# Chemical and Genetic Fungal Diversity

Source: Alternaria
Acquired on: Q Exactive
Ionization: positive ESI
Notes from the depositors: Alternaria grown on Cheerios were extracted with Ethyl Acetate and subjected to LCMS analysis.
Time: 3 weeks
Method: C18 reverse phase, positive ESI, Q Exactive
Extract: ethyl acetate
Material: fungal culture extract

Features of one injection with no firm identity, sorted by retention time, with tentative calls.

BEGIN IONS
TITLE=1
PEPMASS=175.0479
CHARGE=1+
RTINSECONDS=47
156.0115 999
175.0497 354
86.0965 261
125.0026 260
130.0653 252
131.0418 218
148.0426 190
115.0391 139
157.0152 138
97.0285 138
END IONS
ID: By mass alone: 115.0391 C5H7O3+, 97.0285 C5H5O2+. No confident formula. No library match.

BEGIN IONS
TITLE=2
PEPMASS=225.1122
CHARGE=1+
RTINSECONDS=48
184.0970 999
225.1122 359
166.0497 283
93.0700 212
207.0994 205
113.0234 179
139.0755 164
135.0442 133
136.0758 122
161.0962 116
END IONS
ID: C12H17O4+; most likely C12H16O4 as [M+H]+. No structure assigned.

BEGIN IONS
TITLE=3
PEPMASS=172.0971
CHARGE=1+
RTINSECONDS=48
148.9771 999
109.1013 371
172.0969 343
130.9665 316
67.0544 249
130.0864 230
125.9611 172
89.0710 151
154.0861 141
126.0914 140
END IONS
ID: Tentative composition C8H14NO3+. Some main peaks are unassigned, so the spectrum may be mixed.

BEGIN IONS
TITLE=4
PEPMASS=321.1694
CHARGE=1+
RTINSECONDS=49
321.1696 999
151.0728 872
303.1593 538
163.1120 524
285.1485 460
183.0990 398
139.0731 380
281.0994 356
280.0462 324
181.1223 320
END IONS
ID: The ion is C18H25O5+. A better scan would help confirm this. Confidence 0.96.
Peak formulas, by exact mass: 321.1696 C18H25O5+ precursor; 303.1593 C18H23O4+ (H2O lost); 285.1485 C18H21O3+ (2 H2O lost); 181.1223 C11H17O2+; 163.1120 C11H15O+
Ranked candidates for C18H24O5 [M+H]+: 13% Tricycloalternarene a, CC(CCC(=O)O)C1=CCC2(C)OC3=C(CC12)C(=O)C(O)CC3; 8% a Zearalenol, CC1CCCC(O)CCCC=Cc2cc(O)cc(O)c2C(=O)O1; 5% Tricycloalternarene L, CC(CCC(=O)O)C1=CCC2(C)OC3=C(CC12)C(=O)CCC3O; 74% something else

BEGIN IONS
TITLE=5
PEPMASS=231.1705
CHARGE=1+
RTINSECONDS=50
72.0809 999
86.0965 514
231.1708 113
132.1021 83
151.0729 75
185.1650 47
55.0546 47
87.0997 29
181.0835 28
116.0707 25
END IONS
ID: C11H23N2O3+; most likely C11H22N2O3 as [M+H]+. No structure assigned. Likely class: Carboxylic acids and derivatives. Confidence 1.00.
Peak formulas, by exact mass: 231.1708 C11H23N2O3+ precursor; 185.1650 C10H21N2O+ (CH2O2 lost); 132.1021 C6H14NO2+ (C5H9NO lost); 86.0965 C5H12N+; 72.0809 C4H10N+; 55.0546 C4H7+
Ranked candidates for C11H22N2O3 [M+H]+: 14% Valylleucine, CC(C)CC(NC(=O)C(N)C(C)C)C(=O)O; 6% ValylIsoleucine, CCC(C)C(NC(=O)C(N)C(C)C)C(=O)O; 80% something else

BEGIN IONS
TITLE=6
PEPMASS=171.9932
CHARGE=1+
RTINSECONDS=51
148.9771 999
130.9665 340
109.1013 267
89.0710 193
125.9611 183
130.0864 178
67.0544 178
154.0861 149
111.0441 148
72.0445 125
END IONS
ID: Likely iron adduct ion: FeC4H8N2O2+. A better scan would help confirm this. Confidence 0.69.

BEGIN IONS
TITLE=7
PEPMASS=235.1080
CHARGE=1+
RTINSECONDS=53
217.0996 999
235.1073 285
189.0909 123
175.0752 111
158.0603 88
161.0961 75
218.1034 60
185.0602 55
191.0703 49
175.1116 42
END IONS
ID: Tentative composition C12H15N2O3+. A better scan would help confirm this.

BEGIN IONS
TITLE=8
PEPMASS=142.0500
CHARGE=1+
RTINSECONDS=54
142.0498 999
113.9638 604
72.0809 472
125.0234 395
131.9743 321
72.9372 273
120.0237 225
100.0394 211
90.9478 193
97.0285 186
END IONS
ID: The ion is C6H8NO3+. A better scan would help confirm this.

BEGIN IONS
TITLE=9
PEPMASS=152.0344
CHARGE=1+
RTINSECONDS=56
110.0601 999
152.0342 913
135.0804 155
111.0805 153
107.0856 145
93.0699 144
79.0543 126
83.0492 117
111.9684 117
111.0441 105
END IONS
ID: No confident formula. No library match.

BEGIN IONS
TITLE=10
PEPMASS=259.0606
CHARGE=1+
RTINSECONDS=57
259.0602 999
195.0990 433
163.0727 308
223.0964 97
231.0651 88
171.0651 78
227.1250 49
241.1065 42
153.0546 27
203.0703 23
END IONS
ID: The ion is C14H11O5+. A better scan would help confirm this.

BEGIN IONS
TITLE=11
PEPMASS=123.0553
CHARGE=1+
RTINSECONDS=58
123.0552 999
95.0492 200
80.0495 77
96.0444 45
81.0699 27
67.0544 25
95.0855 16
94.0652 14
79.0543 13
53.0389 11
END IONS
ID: The ion is C6H7N2O+.

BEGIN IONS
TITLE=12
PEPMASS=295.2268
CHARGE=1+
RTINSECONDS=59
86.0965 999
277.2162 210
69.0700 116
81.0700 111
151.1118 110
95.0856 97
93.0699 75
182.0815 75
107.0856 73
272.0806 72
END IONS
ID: Mass differences fit H2O to 277.2162. By mass alone: 151.1118 C10H15O+, 107.0856 C8H11+, 95.0856 C7H11+, 93.0699 C7H9+, 86.0965 C5H12N+, 81.0700 C6H9+, 69.0700 C5H9+. No confident formula. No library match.

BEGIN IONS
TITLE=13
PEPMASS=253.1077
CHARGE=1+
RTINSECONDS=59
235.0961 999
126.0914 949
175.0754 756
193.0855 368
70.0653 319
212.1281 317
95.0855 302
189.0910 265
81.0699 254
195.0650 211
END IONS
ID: Mass differences fit H2O to 235.0961, C2H4O2 to 193.0855, CH2O2 + H2O to 189.0910. By mass alone: 95.0855 C7H11+, 81.0699 C6H9+, 70.0653 C4H8N+. No confident formula. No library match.

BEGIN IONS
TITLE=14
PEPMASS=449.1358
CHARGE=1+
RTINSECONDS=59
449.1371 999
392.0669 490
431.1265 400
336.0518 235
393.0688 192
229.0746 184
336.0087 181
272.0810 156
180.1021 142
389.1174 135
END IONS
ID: Mass differences fit H2O to 431.1265. No confident formula. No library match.

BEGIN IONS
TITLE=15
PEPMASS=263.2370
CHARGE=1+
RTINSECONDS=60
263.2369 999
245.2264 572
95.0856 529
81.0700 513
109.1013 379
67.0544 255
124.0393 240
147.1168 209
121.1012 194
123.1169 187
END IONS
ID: The ion is C18H31O+. Likely class: Fatty Acyls. Confidence 1.00.
Peak formulas, by exact mass: 263.2369 C18H31O+ precursor; 245.2264 C18H29+ (H2O lost); 147.1168 C11H15+; 123.1169 C9H15+; 109.1013 C8H13+; 95.0856 C7H11+; 81.0700 C6H9+; 67.0544 C5H7+
